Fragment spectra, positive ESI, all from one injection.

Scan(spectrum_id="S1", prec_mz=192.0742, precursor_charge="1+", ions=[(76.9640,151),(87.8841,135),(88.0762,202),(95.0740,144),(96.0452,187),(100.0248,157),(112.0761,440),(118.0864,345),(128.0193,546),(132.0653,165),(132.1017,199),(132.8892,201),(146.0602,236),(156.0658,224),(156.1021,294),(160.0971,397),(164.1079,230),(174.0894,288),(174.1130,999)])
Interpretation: The ion is C7H11N3NaO2+. This ion alone may not settle the call. Observed at 0.6 min.

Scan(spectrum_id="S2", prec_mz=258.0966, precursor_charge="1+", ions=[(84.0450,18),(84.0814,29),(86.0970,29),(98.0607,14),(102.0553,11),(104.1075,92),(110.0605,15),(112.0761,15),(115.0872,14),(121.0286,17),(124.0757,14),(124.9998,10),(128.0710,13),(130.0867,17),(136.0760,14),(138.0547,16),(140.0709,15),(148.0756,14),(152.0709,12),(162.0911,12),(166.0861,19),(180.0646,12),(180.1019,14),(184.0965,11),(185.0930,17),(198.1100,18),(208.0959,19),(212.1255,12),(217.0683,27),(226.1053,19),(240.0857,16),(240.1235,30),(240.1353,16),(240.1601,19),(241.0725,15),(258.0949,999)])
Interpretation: Mass differences fit H2O to 240.0857, C2H2O3 to 184.0965. Low-mass fragments fit 152.0709 C8H10NO2+, 148.0756 C9H10NO+, 140.0709 C7H10NO2+, 136.0760 C8H10NO+, 130.0867 C6H12NO2+, 128.0710 C6H10NO2+, 124.0757 C7H10NO+, 115.0872 C5H11N2O+, 112.0761 C6H10NO+, 110.0605 C6H8NO+, 104.1075 C5H14NO+, 102.0553 C4H8NO2+, 98.0607 C5H8NO+, 86.0970 C5H12N+, 84.0814 C5H10N+, 84.0450 C4H6NO+. Often a marker: 136.0760 (tyrosine immonium), 104.1075 (choline), 86.0970 (leucine or isoleucine immonium); isomers are possible. No confident formula. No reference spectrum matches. Observed at 0.6 min.

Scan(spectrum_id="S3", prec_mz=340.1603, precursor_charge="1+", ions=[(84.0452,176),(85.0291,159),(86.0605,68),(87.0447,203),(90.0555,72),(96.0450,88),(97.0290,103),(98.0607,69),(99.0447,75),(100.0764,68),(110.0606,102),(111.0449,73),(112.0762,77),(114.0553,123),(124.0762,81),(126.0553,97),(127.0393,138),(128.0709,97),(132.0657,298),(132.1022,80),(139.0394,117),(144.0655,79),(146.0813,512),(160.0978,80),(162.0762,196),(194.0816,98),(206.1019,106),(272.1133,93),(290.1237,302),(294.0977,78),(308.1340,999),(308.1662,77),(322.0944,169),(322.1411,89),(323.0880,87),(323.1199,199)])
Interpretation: C13H26NO9+; most likely C13H25NO9 as [M+H]+. No structure assigned. (p = 0.86). Observed at 0.9 min.
Possible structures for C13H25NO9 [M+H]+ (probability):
  Camiglibose, COC1OC(CN2CC(O)C(O)C(O)C2CO)C(O)C(O)C1O 19%
  OCC1NC(CC2OC(CO)C(O)C(O)C2O)C(O)C(O)C1O 3%
  other 78%
Peaks:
  m/z 84.0452 C4H6NO+
  m/z 85.0291 C4H5O2+
  m/z 86.0605 C4H8NO+
  m/z 87.0447 C4H7O2+
  m/z 90.0555 C3H8NO2+
  m/z 96.0450 C5H6NO+
  m/z 97.0290 C5H5O2+
  m/z 98.0607 C5H8NO+
  m/z 99.0447 C5H7O2+
  m/z 100.0764 C5H10NO+
  m/z 110.0606 C6H8NO+
  m/z 111.0449 C6H7O2+
  m/z 112.0762 C6H10NO+
  m/z 114.0553 C5H8NO2+
  m/z 124.0762 C7H10NO+
  m/z 126.0553 C6H8NO2+
  m/z 127.0393 C6H7O3+
  m/z 128.0709 C6H10NO2+
  m/z 132.0657 C5H10NO3+
  m/z 132.1022 C6H14NO2+
  m/z 139.0394 C7H7O3+
  m/z 144.0655 C6H10NO3+
  m/z 146.0813 C6H12NO3+
  m/z 160.0978 C7H14NO3+
  m/z 162.0762 C6H12NO4+
  m/z 194.0816 C10H12NO3+
  m/z 206.1019 C8H16NO5+
  m/z 272.1133 C12H18NO6+ loss of CH8O3
  m/z 290.1237 C12H20NO7+ loss of CH6O2
  m/z 308.1340 C12H22NO8+ loss of CH4O

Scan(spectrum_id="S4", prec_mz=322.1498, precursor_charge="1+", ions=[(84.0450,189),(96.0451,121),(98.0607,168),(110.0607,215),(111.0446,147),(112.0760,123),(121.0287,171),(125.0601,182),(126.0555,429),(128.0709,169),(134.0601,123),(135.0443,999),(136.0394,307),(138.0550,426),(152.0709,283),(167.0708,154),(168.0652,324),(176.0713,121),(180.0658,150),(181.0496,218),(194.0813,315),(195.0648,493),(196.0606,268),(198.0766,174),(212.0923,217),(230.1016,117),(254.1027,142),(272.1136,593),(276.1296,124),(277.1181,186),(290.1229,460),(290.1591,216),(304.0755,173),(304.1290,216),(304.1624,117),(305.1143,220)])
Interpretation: C13H24NO8+; most likely C13H23NO8 as [M+H]+. No structure assigned. (p = 0.89). Observed at 1.7 min.
Peaks:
  m/z 84.0450 C4H6NO+
  m/z 96.0451 C5H6NO+
  m/z 98.0607 C5H8NO+
  m/z 110.0607 C6H8NO+
  m/z 111.0446 C6H7O2+
  m/z 112.0760 C6H10NO+
  m/z 121.0287 C7H5O2+
  m/z 125.0601 C7H9O2+
  m/z 126.0555 C6H8NO2+
  m/z 128.0709 C6H10NO2+
  m/z 134.0601 C8H8NO+
  m/z 135.0443 C8H7O2+
  m/z 136.0394 C7H6NO2+
  m/z 138.0550 C7H8NO2+
  m/z 152.0709 C8H10NO2+
  m/z 167.0708 C9H11O3+
  m/z 168.0652 C8H10NO3+
  m/z 176.0713 C10H10NO2+
  m/z 194.0813 C10H12NO3+
  m/z 195.0648 C10H11O4+
  m/z 212.0923 C10H14NO4+
  m/z 254.1027 C12H16NO5+ loss of CH8O3
  m/z 272.1136 C12H18NO6+ loss of CH6O2

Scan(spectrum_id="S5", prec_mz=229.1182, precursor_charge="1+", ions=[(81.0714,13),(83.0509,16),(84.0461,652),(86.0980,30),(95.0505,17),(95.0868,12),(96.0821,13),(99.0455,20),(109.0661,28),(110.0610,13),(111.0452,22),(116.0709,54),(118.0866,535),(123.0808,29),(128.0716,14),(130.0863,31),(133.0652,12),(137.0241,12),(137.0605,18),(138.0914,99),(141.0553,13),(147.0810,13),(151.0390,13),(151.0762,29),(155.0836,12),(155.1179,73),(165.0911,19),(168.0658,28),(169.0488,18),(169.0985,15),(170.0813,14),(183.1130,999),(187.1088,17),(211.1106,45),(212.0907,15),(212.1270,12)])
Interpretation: Tentatively Pyroglutamylvaline, CC(C)C(NC(=O)C1CCC(=O)N1)C(=O)O or a related isomer (C10H16N2O4, [M+H]+). Likely class: Carboxylic acids and derivatives. (p = 0.60). Observed at 2.5 min.
Possible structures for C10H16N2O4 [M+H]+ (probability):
  Pyroglutamylvaline, CC(C)C(NC(=O)C1CCC(=O)N1)C(=O)O 60%
  3-(3,6-dioxo-5-propan-2-ylpiperazin-2-yl)propanoic acid, CC(C)C1NC(=O)C(CCC(=O)O)NC1=O 4%
  other 36%
Peaks:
  m/z 116.0709 C5H10NO2+
  m/z 118.0866 C5H12NO2+
  m/z 138.0914 C8H12NO+ loss of C2H5NO3
  m/z 155.1179 C8H15N2O+ loss of C2H2O3
  m/z 183.1130 C9H15N2O2+ loss of CH2O2

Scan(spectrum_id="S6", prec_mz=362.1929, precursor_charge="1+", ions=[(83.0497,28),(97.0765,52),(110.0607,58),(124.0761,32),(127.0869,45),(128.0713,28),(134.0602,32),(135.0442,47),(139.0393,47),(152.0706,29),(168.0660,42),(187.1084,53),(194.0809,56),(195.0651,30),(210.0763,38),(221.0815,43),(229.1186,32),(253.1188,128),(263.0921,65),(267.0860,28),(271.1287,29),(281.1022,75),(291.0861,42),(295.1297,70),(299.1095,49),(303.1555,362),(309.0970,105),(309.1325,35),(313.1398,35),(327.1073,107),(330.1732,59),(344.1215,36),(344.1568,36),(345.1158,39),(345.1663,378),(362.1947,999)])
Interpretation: Ion formula probably C15H28N3O7+. (p = 0.66). Observed at 2.6 min.
Peaks:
  m/z 83.0497 C5H7O+
  m/z 97.0765 C5H9N2+
  m/z 110.0607 C6H8NO+
  m/z 124.0761 C7H10NO+
  m/z 127.0869 C6H11N2O+
  m/z 128.0713 C6H10NO2+
  m/z 134.0602 C8H8NO+
  m/z 135.0442 C8H7O2+
  m/z 139.0393 C7H7O3+
  m/z 152.0706 C8H10NO2+
  m/z 168.0660 C8H10NO3+
  m/z 187.1084 C8H15N2O3+
  m/z 194.0809 C10H12NO3+
  m/z 195.0651 C10H11O4+
  m/z 221.0815 C12H13O4+
  m/z 229.1186 C10H17N2O4+
  m/z 253.1188 C12H17N2O4+
  m/z 271.1287 C12H19N2O5+ loss of C3H9NO2
  m/z 295.1297 C14H19N2O5+ loss of CH9NO2
  m/z 303.1555 C13H23N2O6+ loss of C2H5NO
  m/z 313.1398 C14H21N2O6+ loss of CH7NO
  m/z 345.1663 C15H25N2O7+ loss of NH3
  m/z 362.1947 C15H28N3O7+ precursor

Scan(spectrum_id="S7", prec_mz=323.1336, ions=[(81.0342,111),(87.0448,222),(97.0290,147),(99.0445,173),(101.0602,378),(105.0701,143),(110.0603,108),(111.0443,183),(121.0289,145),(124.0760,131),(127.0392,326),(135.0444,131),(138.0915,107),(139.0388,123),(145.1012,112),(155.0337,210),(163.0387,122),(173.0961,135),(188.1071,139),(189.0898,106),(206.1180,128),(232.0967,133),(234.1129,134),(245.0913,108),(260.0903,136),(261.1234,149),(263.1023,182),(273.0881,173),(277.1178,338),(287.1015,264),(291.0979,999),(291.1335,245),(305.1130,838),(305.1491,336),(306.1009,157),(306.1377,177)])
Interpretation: Low-mass fragments fit 138.0915 C8H12NO+, 127.0392 C6H7O3+, 124.0760 C7H10NO+, 111.0443 C6H7O2+, 110.0603 C6H8NO+, 105.0701 C8H9+, 101.0602 C5H9O2+, 99.0445 C5H7O2+, 97.0290 C5H5O2+, 87.0448 C4H7O2+. No confident formula. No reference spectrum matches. Observed at 2.8 min.

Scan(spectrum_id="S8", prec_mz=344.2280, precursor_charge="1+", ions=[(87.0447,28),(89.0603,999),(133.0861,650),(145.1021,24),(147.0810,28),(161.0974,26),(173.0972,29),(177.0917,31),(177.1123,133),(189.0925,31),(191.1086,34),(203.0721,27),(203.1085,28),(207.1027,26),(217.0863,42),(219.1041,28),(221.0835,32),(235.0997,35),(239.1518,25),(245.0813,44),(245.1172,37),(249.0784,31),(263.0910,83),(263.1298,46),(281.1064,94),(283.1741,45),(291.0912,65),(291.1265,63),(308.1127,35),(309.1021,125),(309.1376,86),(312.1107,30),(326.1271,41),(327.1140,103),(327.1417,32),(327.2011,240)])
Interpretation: [M+NH4]+ of C14H30O8; probably heptaethylene glycol, OCCOCCOCCOCCOCCOCCOCCO or a near isomer. (p = 0.90). Observed at 2.9 min.
Possible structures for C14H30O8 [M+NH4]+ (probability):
  heptaethylene glycol, OCCOCCOCCOCCOCCOCCOCCO 15%
  other 85%
Peaks:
  m/z 89.0603 C4H9O2+
  m/z 133.0861 C6H13O3+
  m/z 177.1123 C8H17O4+
  m/z 327.2011 C14H31O8+ loss of NH3

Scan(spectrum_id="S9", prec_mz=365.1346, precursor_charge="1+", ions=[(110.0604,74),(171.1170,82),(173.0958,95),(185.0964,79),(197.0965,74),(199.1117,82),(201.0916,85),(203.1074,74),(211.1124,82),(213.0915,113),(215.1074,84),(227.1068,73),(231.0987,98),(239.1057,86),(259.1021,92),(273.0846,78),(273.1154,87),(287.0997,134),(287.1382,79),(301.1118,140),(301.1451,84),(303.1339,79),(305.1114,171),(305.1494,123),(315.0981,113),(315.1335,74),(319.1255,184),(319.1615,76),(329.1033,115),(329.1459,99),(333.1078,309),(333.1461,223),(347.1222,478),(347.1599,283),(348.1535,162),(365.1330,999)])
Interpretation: Low-mass fragments fit 171.1170 C13H15+, 110.0604 C6H8NO+. No confident formula. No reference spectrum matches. Observed at 3.2 min.

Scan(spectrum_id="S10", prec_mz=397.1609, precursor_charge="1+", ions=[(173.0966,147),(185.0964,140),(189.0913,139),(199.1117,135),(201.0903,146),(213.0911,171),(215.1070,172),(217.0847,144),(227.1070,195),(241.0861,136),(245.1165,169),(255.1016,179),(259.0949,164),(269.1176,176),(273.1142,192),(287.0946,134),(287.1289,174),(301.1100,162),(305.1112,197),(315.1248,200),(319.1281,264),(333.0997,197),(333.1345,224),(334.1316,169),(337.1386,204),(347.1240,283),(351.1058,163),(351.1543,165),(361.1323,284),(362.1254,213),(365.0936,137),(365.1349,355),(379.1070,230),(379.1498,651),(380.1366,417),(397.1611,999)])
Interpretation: Mass differences fit NH3 to 380.1366, CH4O to 365.1349, H2O + NH3 to 362.1254. No confident formula. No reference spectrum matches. Observed at 3.4 min.

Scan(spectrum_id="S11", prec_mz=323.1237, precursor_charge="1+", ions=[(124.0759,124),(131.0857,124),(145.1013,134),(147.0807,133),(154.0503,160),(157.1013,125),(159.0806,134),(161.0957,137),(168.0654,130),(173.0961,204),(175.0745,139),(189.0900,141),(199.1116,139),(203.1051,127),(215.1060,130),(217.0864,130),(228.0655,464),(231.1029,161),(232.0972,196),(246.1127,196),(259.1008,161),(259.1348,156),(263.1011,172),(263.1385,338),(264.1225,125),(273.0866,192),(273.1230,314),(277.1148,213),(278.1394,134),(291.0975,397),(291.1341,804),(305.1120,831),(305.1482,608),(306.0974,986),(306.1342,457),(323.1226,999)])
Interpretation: Ion formula probably C15H19N2O6+. This spectrum alone may not be enough to confirm it. Observed at 3.8 min.

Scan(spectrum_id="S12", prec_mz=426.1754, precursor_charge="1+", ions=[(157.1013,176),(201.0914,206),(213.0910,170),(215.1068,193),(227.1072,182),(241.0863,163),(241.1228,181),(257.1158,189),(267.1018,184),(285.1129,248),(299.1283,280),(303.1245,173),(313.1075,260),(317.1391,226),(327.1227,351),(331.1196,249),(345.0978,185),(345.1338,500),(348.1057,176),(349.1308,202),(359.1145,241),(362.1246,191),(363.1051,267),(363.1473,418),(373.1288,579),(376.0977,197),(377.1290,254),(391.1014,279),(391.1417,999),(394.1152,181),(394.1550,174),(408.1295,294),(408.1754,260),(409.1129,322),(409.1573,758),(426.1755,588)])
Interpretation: Ion formula probably C20H28NO9+. This ion alone may not settle the call. Observed at 3.8 min.

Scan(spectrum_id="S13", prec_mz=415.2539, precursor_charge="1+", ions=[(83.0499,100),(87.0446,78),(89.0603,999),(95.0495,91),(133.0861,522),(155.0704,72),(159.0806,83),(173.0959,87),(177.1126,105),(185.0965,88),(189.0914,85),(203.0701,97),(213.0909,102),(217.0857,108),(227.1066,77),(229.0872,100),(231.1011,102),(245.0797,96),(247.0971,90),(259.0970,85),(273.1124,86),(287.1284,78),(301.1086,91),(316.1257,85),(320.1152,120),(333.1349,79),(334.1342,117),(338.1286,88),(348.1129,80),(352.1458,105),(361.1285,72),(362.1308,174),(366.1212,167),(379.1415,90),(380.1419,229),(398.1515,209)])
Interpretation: Likely Nonaethylene glycol, OCCOCCOCCOCCOCCOCCOCCOCCOCCO (C18H38O10, [M+H]+). (p = 0.83). Observed at 3.9 min.
Possible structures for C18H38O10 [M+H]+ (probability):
  Nonaethylene glycol, OCCOCCOCCOCCOCCOCCOCCOCCOCCO 83%
  other 17%
Peaks:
  m/z 83.0499 C5H7O+
  m/z 87.0446 C4H7O2+
  m/z 89.0603 C4H9O2+ from *CCOCCO
  m/z 95.0495 C6H7O+
  m/z 133.0861 C6H13O3+ from *CCOCCOCCO
  m/z 155.0704 C8H11O3+
  m/z 159.0806 C11H11O+
  m/z 173.0959 C12H13O+
  m/z 177.1126 C8H17O4+ from *CCOCCOCCOCCO
  m/z 185.0965 C13H13O+
  m/z 189.0914 C12H13O2+
  m/z 203.0701 C12H11O3+
  m/z 213.0909 C14H13O2+
  m/z 217.0857 C13H13O3+
  m/z 227.1066 C15H15O2+

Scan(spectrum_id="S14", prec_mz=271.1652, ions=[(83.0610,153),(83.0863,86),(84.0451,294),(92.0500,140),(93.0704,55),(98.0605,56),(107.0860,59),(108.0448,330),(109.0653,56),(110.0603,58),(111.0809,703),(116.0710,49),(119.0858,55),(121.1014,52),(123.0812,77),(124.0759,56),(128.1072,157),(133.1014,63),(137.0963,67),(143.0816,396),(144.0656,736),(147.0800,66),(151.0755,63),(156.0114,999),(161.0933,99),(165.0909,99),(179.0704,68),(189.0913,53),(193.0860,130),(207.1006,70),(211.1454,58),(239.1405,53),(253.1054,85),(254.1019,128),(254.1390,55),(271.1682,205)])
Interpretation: C13H23N2O4+; most likely C13H22N2O4 as [M+H]+. No structure assigned. Likely class: Carboxylic acids and derivatives. (p = 0.84). Observed at 3.9 min.
Peaks:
  m/z 83.0610 C4H7N2+
  m/z 83.0863 C6H11+
  m/z 84.0451 C4H6NO+
  m/z 92.0500 C6H6N+
  m/z 93.0704 C7H9+
  m/z 98.0605 C5H8NO+
  m/z 107.0860 C8H11+
  m/z 108.0448 C6H6NO+
  m/z 109.0653 C7H9O+
  m/z 110.0603 C6H8NO+
  m/z 111.0809 C7H11O+
  m/z 116.0710 C5H10NO2+
  m/z 119.0858 C9H11+
  m/z 121.1014 C9H13+
  m/z 123.0812 C8H11O+
  m/z 124.0759 C7H10NO+
  m/z 128.1072 C7H14NO+
  m/z 133.1014 C10H13+
  m/z 137.0963 C9H13O+
  m/z 143.0816 C6H11N2O2+
  m/z 144.0656 C6H10NO3+
  m/z 147.0800 C10H11O+
  m/z 151.0755 C9H11O2+
  m/z 161.0933 C6H13N2O3+
  m/z 165.0909 C10H13O2+
  m/z 179.0704 C10H11O3+ loss of C3H12N2O
  m/z 189.0913 C12H13O2+ loss of CH10N2O2
  m/z 193.0860 C11H13O3+ loss of C2H10N2O
  m/z 211.1454 C11H19N2O2+ loss of C2H4O2
  m/z 239.1405 C12H19N2O3+ loss of CH4O
  m/z 254.1390 C13H20NO4+ loss of NH3
  m/z 271.1682 C13H23N2O4+ precursor

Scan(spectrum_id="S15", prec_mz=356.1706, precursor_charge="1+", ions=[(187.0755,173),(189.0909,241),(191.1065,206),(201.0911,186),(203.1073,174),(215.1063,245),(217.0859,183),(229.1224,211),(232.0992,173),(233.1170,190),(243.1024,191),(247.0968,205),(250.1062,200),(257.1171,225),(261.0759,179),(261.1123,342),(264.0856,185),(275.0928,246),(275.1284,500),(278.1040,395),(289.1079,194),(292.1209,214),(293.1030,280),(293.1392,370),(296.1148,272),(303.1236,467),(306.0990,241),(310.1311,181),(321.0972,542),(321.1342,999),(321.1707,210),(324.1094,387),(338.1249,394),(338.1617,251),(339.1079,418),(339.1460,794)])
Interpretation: Mass differences fit NH3 to 339.1460, H2O to 338.1617, H2O + NH3 to 321.1342. No confident formula. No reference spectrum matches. Observed at 4.3 min.

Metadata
Source given for the study: environmental samples
Acquired on: Q Exactive
Preparation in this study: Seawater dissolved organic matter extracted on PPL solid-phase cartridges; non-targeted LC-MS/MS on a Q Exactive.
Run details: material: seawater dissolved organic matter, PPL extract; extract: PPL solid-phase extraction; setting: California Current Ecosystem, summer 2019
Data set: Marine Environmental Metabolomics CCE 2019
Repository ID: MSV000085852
